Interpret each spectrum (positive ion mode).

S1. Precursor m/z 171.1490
Tall [>20%]: 55.055 [C4H7+], 59.061 [C2H7N2+], 72.045 [C3H6NO+ (loss of C6H13N)], 83.086 [C6H11+ (loss of C3H8N2O)], 89.071 [C3H9N2O+ (loss of C6H10)], 92.050 [C6H6N+ (loss of C3H13NO)], 93.058 [C6H7N+•], 98.072, 124.087, 171.149 [precursor]
Medium [5-20%]: 56.050 [C3H6N+], 57.071 [C4H9+], 67.055 [C5H7+], 69.070 [C5H9+], 70.066 [C4H8N+], 71.050 [C4H7O+], 72.081 [C4H10N+ (loss of C5H9NO)], 79.055 [C6H7+ (loss of C3H12N2O)], 81.045 [C4H5N2+ (loss of C5H14O)], 81.070 [C6H9+ (loss of C3H10N2O)], 83.061 [C4H7N2+ (loss of C5H12O)], 84.045 [C4H6NO+ (loss of C5H13N)], 84.081 [C5H10N+ (loss of C4H9NO)], 91.030, 95.086 [C7H11+ (loss of C2H8N2O)], 97.076 [C5H9N2+ (loss of C4H10O)], 99.092 [C5H11N2+ (loss of C4H8O)], 100.113 [C6H14N+ (loss of C3H5NO)], 109.101 [C8H13+ (loss of CH6N2O)], 111.092 [C6H11N2+ (loss of C3H8O)], 125.071, 126.103, 130.050, 132.056, 146.071
Short [<5%]: 142.098
Annotation?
C9H19N2O+; most likely C9H18N2O as [M+H]+. No structure assigned. Confidence 0.85. RT 312 s.
Structure candidates for C9H18N2O [M+H]+, most likely first: 3-Cyclohexyl-1,1-dimethylurea, CN(C)C(=O)NC1CCCCC1, p=0.34; not listed, p=0.66

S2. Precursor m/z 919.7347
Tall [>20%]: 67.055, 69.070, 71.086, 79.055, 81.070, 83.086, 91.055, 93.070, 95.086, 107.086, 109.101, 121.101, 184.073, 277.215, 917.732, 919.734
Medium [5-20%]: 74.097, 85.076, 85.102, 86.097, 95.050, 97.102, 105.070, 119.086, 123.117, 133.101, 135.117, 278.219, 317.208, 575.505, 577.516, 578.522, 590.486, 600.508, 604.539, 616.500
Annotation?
By mass alone: 135.117 C10H15+, 133.101 C10H13+, 123.117 C9H15+, 121.101 C9H13+, 119.086 C9H11+, 109.101 C8H13+, 107.086 C8H11+, 105.070 C8H9+, 97.102 C7H13+, 95.086 C7H11+, 95.050 C6H7O+, 93.070 C7H9+, 91.055 C7H7+, 86.097 C5H12N+, 85.102 C6H13+, 85.076 C4H9N2+, 83.086 C6H11+, 81.070 C6H9+, 79.055 C6H7+, 74.097 C4H12N+, 71.086 C5H11+, 69.070 C5H9+, 67.055 C5H7+. No formula scored well. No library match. RT 314 s.

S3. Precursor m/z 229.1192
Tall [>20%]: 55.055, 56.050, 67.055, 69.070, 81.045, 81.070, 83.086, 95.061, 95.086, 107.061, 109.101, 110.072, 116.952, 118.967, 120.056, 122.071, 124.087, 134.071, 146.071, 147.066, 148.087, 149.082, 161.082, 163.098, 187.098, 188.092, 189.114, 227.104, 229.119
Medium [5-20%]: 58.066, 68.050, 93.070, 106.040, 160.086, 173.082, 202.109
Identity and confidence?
Tentative composition C13H18NaO2+. Another ion of the same compound would help confirm this. RT 315 s.

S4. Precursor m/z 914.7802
Tall [>20%]: 67.055 [C5H7+], 69.070 [C5H9+], 71.086 [C5H11+], 79.055 [C6H7+], 81.070 [C6H9+], 83.086 [C6H11+], 91.055 [C7H7+], 93.070 [C7H9+], 95.086 [C7H11+], 105.070 [C8H9+], 107.086 [C8H11+], 109.101 [C8H13+], 121.101 [C9H13+], 135.117 [C10H15+], 179.143 [C12H19O+], 184.073 [C9H12O4+•], 277.216, 577.519 [C37H69O4+], 589.482 [C37H65O5+], 603.535 [C39H71O4+], 615.497 [C39H67O5+], 616.501, 617.512, 912.732
Medium [5-20%]: 81.034 [C5H5O+], 95.050 [C6H7O+], 97.102 [C7H13+], 99.081 [C6H11O+], 119.086 [C9H11+], 123.117 [C9H15+], 133.101 [C10H13+], 149.132 [C11H17+], 151.111 [C10H15O+], 161.132 [C12H17+], 278.219, 601.518 [C39H69O4+]
Identity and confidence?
Tentative composition C57H104NO7+. Confidence 0.58. RT 318 s.

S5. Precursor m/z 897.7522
Tall [>20%]: 67.055 [C5H7+], 69.070 [C5H9+], 71.086 [C5H11+], 79.055 [C6H7+], 81.070 [C6H9+], 83.086 [C6H11+], 91.055 [C7H7+], 93.070 [C7H9+], 95.086 [C7H11+], 105.070 [C8H9+], 107.086 [C8H11+], 109.101 [C8H13+], 121.101 [C9H13+], 135.117 [C10H15+], 179.143 [C12H19O+], 277.216, 601.519, 603.534, 615.497 [C37H68NaO5+], 616.502
Medium [5-20%]: 81.034 [C5H5O+], 95.049 [C6H7O+], 97.102 [C7H13+], 99.081 [C6H11O+], 119.086 [C9H11+], 133.101 [C10H13+], 147.117 [C11H15+], 149.133 [C11H17+], 151.112 [C10H15O+], 161.132 [C12H17+], 184.073 [C9H12O4+•], 278.219, 599.503, 613.481 [C37H66NaO5+], 617.512 [C37H70NaO5+], 895.731
Best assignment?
Tentative composition C55H102NaO7+. Another ion of the same compound would help confirm this. Confidence 0.50. RT 320 s.

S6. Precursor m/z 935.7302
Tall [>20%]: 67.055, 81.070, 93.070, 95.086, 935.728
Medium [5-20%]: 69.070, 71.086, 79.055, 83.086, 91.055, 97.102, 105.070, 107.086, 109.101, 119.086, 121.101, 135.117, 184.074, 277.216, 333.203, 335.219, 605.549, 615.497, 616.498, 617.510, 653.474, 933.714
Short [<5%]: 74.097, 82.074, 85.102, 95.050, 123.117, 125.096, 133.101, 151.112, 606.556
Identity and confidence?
By mass alone: 135.117 C10H15+, 133.101 C10H13+, 123.117 C9H15+, 121.101 C9H13+, 119.086 C9H11+, 109.101 C8H13+, 107.086 C8H11+, 105.070 C8H9+, 97.102 C7H13+, 95.086 C7H11+, 95.050 C6H7O+, 93.070 C7H9+, 91.055 C7H7+, 85.102 C6H13+, 83.086 C6H11+, 81.070 C6H9+, 79.055 C6H7+, 74.097 C4H12N+, 71.086 C5H11+, 69.070 C5H9+, 67.055 C5H7+. No formula scored well. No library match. RT 320 s.

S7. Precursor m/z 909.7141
Tall [>20%]: 67.055 [C5H7+], 81.070 [C6H9+], 95.086 [C7H11+], 909.713 [precursor]
Medium [5-20%]: 69.070 [C5H9+], 71.086 [C5H11+], 73.047, 79.055 [C6H7+], 83.086 [C6H11+], 85.102 [C6H13+], 91.054 [C7H7+], 93.070 [C7H9+], 97.102 [C7H13+], 105.070 [C8H9+], 107.086 [C8H11+], 109.101 [C8H13+], 119.085 [C9H11+], 121.101 [C9H13+], 225.043, 277.216 [C18H29O2+], 333.203 [C18H30NaO4+], 335.219 [C18H32NaO4+], 355.069, 616.500, 907.698
Short [<5%]: 91.058, 95.049 [C6H7O+], 114.073, 133.101 [C10H13+], 149.045 [C5H9O5+], 293.210 [C16H30NaO3+], 299.059, 578.520, 589.481, 653.474 [C39H66NaO6+], 748.616
Identity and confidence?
Tentative composition C55H98NaO8+. RT 320 s.

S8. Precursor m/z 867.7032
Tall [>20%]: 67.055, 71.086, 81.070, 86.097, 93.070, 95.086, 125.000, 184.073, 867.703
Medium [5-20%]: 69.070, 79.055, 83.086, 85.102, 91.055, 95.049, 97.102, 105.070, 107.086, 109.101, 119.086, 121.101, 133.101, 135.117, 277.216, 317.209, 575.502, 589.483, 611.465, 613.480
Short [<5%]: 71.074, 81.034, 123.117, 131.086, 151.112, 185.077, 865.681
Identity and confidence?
By mass alone: 135.117 C10H15+, 133.101 C10H13+, 121.101 C9H13+, 119.086 C9H11+, 109.101 C8H13+, 107.086 C8H11+, 105.070 C8H9+, 97.102 C7H13+, 95.086 C7H11+, 95.049 C6H7O+, 93.070 C7H9+, 91.055 C7H7+, 86.097 C5H12N+, 85.102 C6H13+, 83.086 C6H11+, 81.070 C6H9+, 79.055 C6H7+, 71.086 C5H11+, 69.070 C5H9+, 67.055 C5H7+. No formula scored well. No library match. RT 321 s.

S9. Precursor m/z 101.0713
Tall [>20%]: 59.061 [C2H7N2+ (loss of C2H2O)], 99.056
Medium [5-20%]: 56.050 [C3H6N+ (loss of CH3NO)], 57.045 [C2H5N2+ (loss of C2H4O)], 58.029 [C2H4NO+ (loss of C2H5N)], 58.066 [C3H8N+ (loss of HNCO)], 60.045 [C2H6NO+ (loss of C2H3N)], 72.045 [C3H6NO+ (loss of CH3N)], 82.066, 83.024, 85.029, 87.068, 101.071 [precursor]
Short [<5%]: 55.055, 57.071, 58.053, 60.064, 72.069, 72.081, 74.097, 84.045, 99.092
Best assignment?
C4H9N2O+; most likely C4H8N2O as [M+H]+. No structure assigned. Confidence 0.82. RT 321 s.

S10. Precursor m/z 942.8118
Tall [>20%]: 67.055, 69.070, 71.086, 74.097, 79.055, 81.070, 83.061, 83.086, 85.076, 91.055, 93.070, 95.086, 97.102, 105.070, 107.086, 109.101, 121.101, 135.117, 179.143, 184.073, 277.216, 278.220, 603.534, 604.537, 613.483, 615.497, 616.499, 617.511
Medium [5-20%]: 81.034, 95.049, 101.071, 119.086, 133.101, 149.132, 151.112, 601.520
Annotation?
By mass alone: 149.132 C11H17+, 135.117 C10H15+, 133.101 C10H13+, 121.101 C9H13+, 119.086 C9H11+, 109.101 C8H13+, 107.086 C8H11+, 105.070 C8H9+, 101.071 C4H9N2O+, 97.102 C7H13+, 95.086 C7H11+, 95.049 C6H7O+, 93.070 C7H9+, 91.055 C7H7+, 85.076 C4H9N2+, 83.086 C6H11+, 83.061 C4H7N2+, 81.070 C6H9+, 81.034 C5H5O+, 79.055 C6H7+, 74.097 C4H12N+, 71.086 C5H11+, 69.070 C5H9+, 67.055 C5H7+. No formula scored well. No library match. RT 323 s.

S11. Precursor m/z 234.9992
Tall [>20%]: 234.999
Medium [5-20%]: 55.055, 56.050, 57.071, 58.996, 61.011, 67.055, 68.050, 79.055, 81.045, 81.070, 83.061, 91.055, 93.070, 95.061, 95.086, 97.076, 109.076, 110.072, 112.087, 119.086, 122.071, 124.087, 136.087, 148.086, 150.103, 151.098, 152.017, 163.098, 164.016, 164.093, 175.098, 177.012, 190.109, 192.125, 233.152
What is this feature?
Tentative composition C10H7N2OS2+. This spectrum alone may not be enough to confirm it. RT 323 s.

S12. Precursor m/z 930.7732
Tall [>20%]: 67.055 [C5H7+], 69.070 [C5H9+], 71.086 [C5H11+], 79.055 [C6H7+], 81.070 [C6H9+], 83.086 [C6H11+], 91.055 [C7H7+], 93.070 [C7H9+], 95.086 [C7H11+], 97.102 [C7H13+], 107.086 [C8H11+], 109.101 [C8H13+], 121.101 [C9H13+], 277.216 [C18H29O2+], 293.211 [C18H29O3+], 601.518 [C39H69O4+], 602.522, 613.481, 615.496, 629.474, 631.490
Medium [5-20%]: 85.077, 95.050 [C6H7O+], 105.070 [C8H9+], 119.086 [C9H11+], 133.101 [C10H13+], 135.117 [C10H15+], 147.117 [C11H15+], 294.214, 491.372 [C30H51O5+], 493.387, 531.405 [C33H55O5+], 603.534 [C39H71O4+], 614.486, 630.479, 632.494
What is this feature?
Tentative composition C57H104NO8+. Confidence 0.57. RT 324 s.

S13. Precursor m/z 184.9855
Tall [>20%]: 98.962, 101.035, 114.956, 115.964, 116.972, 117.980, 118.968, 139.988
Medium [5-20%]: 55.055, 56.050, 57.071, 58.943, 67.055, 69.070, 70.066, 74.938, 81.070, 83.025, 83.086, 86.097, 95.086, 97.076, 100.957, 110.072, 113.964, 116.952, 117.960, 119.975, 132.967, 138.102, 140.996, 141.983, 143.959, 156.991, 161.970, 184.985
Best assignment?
Likely inorganic or metal-containing ion. Confidence 0.80. RT 327 s.

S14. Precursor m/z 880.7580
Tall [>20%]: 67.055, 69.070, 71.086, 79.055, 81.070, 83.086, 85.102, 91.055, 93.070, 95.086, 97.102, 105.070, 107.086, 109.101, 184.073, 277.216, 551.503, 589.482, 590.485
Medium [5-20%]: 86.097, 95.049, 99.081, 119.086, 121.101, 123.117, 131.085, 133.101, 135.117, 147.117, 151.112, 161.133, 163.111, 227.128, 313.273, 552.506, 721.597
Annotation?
By mass alone: 161.133 C12H17+, 147.117 C11H15+, 135.117 C10H15+, 133.101 C10H13+, 131.085 C10H11+, 123.117 C9H15+, 121.101 C9H13+, 119.086 C9H11+, 109.101 C8H13+, 107.086 C8H11+, 105.070 C8H9+, 99.081 C6H11O+, 97.102 C7H13+, 95.086 C7H11+, 95.049 C6H7O+, 93.070 C7H9+, 91.055 C7H7+, 86.097 C5H12N+, 85.102 C6H13+, 83.086 C6H11+, 81.070 C6H9+, 79.055 C6H7+, 71.086 C5H11+, 69.070 C5H9+, 67.055 C5H7+. No formula scored well. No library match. RT 327 s.

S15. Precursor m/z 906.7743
Tall [>20%]: 67.055 [C5H7+], 69.070 [C5H9+], 71.086 [C5H11+], 79.055 [C6H7+], 81.070 [C6H9+], 83.086 [C6H11+], 91.054 [C7H7+], 93.070 [C7H9+], 95.086 [C7H11+], 97.102 [C7H13+], 105.070 [C8H9+], 107.086 [C8H11+], 109.101 [C8H13+], 121.101 [C9H13+], 151.112 [C10H15O+], 277.216 [C18H29O2+], 491.371 [C37H47+], 577.518 [C37H69O4+], 589.482 [C37H65O5+], 615.497
Medium [5-20%]: 73.047, 85.102 [C6H13+], 95.050 [C6H7O+], 99.081 [C6H11O+], 119.086 [C9H11+], 125.096 [C8H13O+], 133.101 [C10H13+], 135.117 [C10H15+], 184.073 [C9H12O4+•], 293.211 [C18H29O3+], 333.203, 575.503 [C37H67O4+], 578.522, 590.486, 616.500, 747.612
What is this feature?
Tentative composition C55H104NO8+. RT 328 s.

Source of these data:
Sample origin: Mus musculus
Acquired on: Q Exactive
Latitude and longitude as deposited: 35.19 N, 97.44 W
Method: C8 column, positive mode, Q Exactive
Extract: methanol-water (1:1)
Treatment: vehicle
Material: heart slices
Title: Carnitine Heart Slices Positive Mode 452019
Keywords: Positive Polarity, C8 Column, Mice, Carnitine, Heart Slices, LCMS
MassIVE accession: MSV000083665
